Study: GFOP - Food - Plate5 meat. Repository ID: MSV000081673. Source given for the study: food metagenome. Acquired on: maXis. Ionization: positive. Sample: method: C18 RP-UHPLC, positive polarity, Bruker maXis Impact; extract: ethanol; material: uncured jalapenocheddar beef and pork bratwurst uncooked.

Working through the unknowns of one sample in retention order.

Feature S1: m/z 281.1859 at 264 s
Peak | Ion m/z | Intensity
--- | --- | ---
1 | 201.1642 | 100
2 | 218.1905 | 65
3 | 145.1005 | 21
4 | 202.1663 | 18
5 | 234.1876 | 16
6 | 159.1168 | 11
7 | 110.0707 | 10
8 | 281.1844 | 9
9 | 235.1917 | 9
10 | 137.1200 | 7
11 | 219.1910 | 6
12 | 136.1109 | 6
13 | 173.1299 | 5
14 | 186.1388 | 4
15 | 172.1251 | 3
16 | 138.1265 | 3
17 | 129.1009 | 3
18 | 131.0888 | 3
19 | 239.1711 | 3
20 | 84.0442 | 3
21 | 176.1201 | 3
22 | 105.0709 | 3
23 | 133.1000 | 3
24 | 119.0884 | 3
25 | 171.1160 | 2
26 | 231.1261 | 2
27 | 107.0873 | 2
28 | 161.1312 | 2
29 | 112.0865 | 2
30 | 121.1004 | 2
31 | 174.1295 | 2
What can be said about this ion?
Low-mass fragments fit 159.1168 C12H15+, 145.1005 C11H13+. Tentative formulas, best first: C15H25N2O3+ (53% of fragment height). Top candidate: [M+H]+ of C15H24N2O3. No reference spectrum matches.

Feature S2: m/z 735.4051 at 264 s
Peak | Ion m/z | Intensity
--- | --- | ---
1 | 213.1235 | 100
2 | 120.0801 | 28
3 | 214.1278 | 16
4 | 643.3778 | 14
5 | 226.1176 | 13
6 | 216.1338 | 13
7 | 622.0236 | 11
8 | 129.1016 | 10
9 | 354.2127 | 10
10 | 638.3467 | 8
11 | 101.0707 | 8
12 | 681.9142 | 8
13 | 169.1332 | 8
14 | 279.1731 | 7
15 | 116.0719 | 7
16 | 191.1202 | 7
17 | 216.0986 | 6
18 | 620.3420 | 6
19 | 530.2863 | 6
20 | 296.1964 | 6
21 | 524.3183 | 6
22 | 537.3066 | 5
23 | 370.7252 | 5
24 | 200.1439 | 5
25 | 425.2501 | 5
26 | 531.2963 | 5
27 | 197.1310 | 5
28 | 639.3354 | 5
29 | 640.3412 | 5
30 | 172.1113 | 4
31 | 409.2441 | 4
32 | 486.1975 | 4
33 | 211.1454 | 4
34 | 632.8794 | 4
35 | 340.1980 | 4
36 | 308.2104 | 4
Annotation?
Low-mass fragments fit 169.1332 C9H17N2O+, 101.0707 C4H9N2O+. Formula: undetermined. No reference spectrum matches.

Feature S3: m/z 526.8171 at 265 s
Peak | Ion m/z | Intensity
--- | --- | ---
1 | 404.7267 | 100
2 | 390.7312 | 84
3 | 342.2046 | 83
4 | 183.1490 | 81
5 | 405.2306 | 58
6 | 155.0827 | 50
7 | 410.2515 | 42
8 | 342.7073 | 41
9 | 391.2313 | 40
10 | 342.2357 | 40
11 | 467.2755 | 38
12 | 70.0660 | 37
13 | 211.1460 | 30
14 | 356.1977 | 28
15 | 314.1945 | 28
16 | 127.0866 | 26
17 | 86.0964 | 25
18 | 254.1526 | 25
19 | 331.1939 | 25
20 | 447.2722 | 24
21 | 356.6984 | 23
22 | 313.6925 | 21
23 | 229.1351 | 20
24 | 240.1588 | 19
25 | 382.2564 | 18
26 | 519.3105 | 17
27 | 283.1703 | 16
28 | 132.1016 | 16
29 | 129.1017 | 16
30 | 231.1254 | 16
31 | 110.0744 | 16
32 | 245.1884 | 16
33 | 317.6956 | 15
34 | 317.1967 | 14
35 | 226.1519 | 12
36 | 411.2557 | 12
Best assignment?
Low-mass fragments fit 132.1016 C6H14NO2+, 129.1017 C6H13N2O+, 127.0866 C6H11N2O+, 86.0964 C5H12N+. Possible markers: 86.0964 (leucine or isoleucine immonium). Formula: undetermined. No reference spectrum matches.

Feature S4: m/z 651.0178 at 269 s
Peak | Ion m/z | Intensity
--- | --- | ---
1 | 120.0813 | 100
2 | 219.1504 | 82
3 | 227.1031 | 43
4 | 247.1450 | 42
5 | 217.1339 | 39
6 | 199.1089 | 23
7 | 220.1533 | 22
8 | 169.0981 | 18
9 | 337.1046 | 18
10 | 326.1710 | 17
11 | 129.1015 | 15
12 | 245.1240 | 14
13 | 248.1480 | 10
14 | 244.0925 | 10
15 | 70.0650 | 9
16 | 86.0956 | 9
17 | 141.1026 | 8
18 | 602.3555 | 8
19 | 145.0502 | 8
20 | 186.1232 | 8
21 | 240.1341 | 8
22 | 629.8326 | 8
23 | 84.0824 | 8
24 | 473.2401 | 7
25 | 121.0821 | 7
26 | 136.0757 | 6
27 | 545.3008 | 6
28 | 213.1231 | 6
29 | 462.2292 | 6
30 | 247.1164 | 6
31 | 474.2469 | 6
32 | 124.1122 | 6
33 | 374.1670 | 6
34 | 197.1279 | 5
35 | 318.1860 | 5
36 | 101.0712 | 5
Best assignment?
Low-mass fragments fit 141.1026 C7H13N2O+, 136.0757 C8H10NO+, 124.1122 C8H14N+, 120.0813 C8H10N+, 101.0712 C4H9N2O+, 70.0650 C4H8N+. Possible markers: 120.0813 (phenylalanine immonium). Formula: undetermined. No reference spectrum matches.

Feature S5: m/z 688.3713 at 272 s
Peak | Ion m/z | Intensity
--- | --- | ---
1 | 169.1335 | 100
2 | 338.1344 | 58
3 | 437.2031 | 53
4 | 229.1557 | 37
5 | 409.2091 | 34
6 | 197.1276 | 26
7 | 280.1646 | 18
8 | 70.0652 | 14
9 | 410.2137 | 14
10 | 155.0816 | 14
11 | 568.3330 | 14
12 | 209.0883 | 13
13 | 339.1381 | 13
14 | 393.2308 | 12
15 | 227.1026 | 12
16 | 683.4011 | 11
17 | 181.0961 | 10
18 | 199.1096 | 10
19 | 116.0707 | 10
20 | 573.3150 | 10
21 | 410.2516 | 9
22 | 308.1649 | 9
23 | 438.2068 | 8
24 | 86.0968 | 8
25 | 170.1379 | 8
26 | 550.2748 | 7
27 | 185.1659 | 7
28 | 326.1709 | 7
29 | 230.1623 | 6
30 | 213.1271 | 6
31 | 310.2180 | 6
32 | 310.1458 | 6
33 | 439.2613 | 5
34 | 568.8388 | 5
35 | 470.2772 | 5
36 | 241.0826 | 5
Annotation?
Low-mass fragments fit 169.1335 C9H17N2O+, 155.0816 C7H11N2O2+, 116.0707 C5H10NO2+, 86.0968 C5H12N+, 70.0652 C4H8N+. Formula: undetermined. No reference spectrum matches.

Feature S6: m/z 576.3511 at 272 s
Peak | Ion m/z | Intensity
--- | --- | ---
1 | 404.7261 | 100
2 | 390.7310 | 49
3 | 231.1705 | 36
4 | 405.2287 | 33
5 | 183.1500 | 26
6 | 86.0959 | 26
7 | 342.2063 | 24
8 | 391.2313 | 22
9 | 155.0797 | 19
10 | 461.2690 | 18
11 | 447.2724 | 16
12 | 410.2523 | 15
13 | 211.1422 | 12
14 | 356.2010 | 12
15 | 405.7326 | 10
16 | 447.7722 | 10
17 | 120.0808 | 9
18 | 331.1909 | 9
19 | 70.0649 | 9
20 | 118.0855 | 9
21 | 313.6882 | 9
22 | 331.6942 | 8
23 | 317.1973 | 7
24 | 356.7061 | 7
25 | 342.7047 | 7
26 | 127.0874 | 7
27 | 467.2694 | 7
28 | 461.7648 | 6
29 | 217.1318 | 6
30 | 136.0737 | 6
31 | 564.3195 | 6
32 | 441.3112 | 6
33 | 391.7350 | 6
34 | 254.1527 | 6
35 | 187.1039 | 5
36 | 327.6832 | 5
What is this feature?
Tentative composition C28H46N7O6+. This spectrum alone may not be enough to confirm it. (p = 0.76)

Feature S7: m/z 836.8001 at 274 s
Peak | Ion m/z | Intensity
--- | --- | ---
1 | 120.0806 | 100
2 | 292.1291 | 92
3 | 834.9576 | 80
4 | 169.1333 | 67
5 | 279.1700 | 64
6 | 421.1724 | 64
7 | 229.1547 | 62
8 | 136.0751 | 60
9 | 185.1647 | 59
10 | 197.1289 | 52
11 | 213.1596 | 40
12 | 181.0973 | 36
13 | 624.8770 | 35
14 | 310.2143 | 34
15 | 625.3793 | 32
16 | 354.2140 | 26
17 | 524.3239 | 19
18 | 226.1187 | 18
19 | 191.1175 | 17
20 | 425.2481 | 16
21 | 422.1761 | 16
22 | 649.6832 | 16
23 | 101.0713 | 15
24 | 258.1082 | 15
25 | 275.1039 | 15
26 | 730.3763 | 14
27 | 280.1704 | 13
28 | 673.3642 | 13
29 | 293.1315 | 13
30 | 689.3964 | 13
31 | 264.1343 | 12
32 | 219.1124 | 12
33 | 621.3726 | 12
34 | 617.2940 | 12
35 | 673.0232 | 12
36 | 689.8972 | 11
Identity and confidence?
Low-mass fragments fit 169.1333 C9H17N2O+, 120.0806 C8H10N+, 101.0713 C4H9N2O+. Possible markers: 120.0806 (phenylalanine immonium). Formula: undetermined. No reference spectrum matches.

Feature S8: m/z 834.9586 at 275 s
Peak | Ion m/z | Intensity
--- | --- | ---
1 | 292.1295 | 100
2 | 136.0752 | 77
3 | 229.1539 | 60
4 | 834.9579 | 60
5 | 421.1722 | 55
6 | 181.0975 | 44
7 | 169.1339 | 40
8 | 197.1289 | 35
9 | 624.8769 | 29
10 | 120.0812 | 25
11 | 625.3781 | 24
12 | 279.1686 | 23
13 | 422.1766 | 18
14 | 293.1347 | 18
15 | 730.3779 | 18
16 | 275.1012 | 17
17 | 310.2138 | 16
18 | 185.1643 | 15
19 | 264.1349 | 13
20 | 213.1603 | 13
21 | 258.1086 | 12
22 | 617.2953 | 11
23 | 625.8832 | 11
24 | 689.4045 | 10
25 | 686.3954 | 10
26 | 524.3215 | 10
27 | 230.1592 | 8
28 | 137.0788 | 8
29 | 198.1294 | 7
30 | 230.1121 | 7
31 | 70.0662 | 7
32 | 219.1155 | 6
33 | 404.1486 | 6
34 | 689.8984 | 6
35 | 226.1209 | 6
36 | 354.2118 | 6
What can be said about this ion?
Low-mass fragments fit 169.1339 C9H17N2O+, 136.0752 C8H10NO+, 120.0812 C8H10N+. Possible markers: 136.0752 (tyrosine immonium), 120.0812 (phenylalanine immonium). Formula: undetermined. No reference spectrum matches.

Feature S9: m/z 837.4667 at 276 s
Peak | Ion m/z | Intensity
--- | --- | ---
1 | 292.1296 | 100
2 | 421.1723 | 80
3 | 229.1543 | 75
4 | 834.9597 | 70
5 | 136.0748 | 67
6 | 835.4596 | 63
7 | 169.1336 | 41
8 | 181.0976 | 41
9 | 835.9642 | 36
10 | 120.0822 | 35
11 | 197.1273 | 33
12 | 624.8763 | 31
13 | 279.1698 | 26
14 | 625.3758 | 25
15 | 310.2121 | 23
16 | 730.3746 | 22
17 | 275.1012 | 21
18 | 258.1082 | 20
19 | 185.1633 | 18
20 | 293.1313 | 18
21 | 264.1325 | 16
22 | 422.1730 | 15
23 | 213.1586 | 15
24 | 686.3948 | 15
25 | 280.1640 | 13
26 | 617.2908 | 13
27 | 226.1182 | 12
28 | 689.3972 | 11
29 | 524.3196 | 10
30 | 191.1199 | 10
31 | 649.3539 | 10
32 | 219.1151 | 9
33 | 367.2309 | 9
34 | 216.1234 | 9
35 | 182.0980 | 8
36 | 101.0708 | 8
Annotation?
Low-mass fragments fit 169.1336 C9H17N2O+, 101.0708 C4H9N2O+. Formula: undetermined. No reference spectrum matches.

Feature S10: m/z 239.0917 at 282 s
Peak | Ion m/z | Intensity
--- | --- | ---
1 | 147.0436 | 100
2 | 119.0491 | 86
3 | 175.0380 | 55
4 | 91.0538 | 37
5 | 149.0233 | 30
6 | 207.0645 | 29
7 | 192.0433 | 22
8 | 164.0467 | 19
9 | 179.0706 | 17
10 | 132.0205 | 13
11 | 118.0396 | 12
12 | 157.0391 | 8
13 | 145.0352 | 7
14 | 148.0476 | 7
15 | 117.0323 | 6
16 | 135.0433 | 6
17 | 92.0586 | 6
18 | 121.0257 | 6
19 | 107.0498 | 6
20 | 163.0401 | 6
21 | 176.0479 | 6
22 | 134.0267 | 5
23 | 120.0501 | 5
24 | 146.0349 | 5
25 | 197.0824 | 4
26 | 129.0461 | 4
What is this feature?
Neutral losses: CH4O to 207.0645, C2H4O2 to 179.0706. Tentatively Methyl sinapate, COC(=O)C=Cc1cc(OC)c(O)c(OC)c1 (C12H14O5, [M+H]+). Class: Cinnamic acids and derivatives. (p = 0.57).
Ranked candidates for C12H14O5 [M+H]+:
- Methyl sinapate, COC(=O)C=Cc1cc(OC)c(O)c(OC)c1, p=57%
- methyl 5-hydroxy-4-methoxy-2-(1-methoxyethenyl)benzoate, C=C(OC)c1cc(OC)c(O)cc1C(=O)OC, p=10%
- none of these, p=33%

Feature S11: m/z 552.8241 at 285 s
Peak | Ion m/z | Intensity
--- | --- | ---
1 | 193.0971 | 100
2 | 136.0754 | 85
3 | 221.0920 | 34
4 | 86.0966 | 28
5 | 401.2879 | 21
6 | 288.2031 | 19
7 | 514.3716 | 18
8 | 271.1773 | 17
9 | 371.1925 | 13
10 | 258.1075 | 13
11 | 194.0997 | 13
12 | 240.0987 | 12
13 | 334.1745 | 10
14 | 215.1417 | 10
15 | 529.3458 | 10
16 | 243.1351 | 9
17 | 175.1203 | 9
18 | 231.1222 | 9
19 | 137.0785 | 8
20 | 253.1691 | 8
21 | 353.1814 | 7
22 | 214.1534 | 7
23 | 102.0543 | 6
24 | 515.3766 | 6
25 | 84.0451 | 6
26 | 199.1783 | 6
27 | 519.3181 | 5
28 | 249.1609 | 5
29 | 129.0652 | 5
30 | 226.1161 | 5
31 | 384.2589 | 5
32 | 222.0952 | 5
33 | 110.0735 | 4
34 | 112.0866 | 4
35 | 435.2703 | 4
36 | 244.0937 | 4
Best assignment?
Low-mass fragments fit 136.0754 C8H10NO+, 102.0543 C4H8NO2+, 86.0966 C5H12N+. Possible markers: 136.0754 (tyrosine immonium), 86.0966 (leucine or isoleucine immonium). Formula: undetermined. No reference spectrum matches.

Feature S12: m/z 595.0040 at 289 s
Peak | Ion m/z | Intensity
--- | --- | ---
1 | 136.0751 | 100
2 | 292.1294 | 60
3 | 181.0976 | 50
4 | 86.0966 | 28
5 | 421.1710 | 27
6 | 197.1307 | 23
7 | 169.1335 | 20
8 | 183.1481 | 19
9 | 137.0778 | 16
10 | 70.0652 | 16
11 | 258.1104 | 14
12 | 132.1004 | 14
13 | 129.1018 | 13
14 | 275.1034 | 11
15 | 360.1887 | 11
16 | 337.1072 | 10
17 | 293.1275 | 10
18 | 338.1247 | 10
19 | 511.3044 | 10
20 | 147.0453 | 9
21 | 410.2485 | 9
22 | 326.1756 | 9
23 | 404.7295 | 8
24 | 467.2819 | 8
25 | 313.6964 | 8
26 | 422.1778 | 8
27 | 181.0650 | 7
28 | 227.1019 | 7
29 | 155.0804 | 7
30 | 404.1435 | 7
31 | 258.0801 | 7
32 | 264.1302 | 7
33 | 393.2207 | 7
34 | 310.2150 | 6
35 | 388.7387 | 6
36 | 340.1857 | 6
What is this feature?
Low-mass fragments fit 169.1335 C9H17N2O+, 129.1018 C6H13N2O+, 86.0966 C5H12N+, 70.0652 C4H8N+. Possible markers: 86.0966 (leucine or isoleucine immonium), 70.0652 (proline immonium). Formula: undetermined. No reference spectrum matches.

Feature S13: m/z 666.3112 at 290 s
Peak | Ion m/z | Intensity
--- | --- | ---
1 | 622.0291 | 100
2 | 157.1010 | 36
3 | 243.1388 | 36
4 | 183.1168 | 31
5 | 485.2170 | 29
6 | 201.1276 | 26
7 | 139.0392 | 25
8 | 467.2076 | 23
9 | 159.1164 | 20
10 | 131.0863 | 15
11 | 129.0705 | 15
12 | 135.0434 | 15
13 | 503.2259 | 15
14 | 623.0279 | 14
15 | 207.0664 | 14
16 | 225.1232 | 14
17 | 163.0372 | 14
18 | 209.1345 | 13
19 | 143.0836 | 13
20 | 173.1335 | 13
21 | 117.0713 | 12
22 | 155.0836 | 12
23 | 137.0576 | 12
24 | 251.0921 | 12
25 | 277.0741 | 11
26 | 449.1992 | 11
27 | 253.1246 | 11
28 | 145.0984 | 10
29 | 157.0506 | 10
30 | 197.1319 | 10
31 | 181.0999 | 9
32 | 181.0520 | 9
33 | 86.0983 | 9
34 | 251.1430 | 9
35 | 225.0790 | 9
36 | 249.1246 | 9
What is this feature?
Ion formula C33H48NO13+; adduct and structure open.

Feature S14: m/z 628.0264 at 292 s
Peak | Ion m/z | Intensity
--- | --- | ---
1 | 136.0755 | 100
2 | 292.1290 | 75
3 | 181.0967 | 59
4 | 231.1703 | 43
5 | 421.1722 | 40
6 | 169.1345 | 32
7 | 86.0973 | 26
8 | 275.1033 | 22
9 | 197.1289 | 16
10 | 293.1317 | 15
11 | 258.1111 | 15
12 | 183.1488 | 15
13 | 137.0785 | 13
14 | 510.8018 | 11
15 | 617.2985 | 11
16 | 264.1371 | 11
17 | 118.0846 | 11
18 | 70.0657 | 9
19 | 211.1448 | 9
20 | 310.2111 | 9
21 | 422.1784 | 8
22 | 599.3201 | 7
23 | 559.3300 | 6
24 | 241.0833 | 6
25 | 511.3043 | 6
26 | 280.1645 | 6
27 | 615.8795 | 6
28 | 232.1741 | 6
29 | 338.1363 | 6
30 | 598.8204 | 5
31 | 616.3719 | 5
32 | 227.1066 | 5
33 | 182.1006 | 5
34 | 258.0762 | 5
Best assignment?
Low-mass fragments fit 136.0755 C8H10NO+, 70.0657 C4H8N+. Possible markers: 136.0755 (tyrosine immonium). Formula: undetermined. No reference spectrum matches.

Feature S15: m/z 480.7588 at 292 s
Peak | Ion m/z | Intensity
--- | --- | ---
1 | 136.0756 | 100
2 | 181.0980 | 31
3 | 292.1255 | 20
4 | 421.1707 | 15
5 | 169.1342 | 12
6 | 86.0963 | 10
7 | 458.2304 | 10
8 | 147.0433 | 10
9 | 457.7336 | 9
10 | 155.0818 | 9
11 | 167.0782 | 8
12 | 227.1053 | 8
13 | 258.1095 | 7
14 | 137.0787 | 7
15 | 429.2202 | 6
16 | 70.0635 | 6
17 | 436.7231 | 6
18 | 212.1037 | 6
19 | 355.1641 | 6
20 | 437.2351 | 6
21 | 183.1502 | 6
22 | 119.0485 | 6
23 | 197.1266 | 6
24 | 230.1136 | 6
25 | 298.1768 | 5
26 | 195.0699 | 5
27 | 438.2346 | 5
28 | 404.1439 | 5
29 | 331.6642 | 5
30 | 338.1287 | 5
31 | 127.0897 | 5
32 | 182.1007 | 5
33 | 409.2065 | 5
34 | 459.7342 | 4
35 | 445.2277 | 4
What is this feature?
Low-mass fragments fit 155.0818 C7H11N2O2+, 136.0756 C8H10NO+, 86.0963 C5H12N+. Possible markers: 136.0756 (tyrosine immonium). Formula: undetermined. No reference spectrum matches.

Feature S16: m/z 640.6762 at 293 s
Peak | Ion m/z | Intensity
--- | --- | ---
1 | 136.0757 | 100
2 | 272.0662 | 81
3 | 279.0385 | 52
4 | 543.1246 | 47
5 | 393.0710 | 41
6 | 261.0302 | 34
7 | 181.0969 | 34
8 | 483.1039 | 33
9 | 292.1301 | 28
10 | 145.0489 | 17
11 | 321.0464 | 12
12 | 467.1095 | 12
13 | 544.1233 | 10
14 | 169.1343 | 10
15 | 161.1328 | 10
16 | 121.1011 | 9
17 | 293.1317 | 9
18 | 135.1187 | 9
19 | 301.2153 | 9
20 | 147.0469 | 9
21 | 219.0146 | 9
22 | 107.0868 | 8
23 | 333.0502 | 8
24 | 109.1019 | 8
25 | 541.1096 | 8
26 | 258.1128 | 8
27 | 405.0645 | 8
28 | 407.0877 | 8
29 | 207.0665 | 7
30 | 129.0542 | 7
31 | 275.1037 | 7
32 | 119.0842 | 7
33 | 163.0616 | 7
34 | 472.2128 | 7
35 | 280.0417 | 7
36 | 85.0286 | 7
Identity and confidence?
Low-mass fragments fit 161.1328 C12H17+, 136.0757 C8H10NO+, 129.0542 C6H9O3+, 121.1011 C9H13+, 85.0286 C4H5O2+. Possible markers: 136.0757 (tyrosine immonium). Formula: undetermined. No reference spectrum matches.
